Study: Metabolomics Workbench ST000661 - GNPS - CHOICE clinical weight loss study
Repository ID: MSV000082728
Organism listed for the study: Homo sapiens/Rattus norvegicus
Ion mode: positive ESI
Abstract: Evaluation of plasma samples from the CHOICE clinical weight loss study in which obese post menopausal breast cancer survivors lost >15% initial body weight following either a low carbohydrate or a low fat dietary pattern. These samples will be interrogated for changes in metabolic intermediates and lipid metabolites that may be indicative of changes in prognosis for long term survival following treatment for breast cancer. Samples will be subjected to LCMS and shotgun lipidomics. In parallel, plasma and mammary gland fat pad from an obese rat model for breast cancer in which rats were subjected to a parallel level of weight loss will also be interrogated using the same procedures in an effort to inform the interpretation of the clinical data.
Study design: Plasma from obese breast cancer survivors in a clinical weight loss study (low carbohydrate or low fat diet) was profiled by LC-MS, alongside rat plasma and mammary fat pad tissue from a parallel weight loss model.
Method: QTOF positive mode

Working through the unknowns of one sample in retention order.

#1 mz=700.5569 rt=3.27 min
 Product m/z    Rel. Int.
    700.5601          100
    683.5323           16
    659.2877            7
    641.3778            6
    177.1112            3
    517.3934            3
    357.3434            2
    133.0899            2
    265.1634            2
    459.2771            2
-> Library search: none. No formula scored well. Neutral losses: NH3 to 683.5323.

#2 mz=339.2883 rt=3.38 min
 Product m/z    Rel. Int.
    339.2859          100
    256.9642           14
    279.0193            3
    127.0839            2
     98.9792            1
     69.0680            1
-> Tentative composition C19H40NaO3+. Another ion of the same compound would help confirm this.

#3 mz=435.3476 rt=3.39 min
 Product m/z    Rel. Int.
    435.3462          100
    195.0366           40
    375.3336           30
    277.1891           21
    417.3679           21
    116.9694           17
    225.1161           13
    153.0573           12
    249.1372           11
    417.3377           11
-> Tentative composition C27H47O4+.
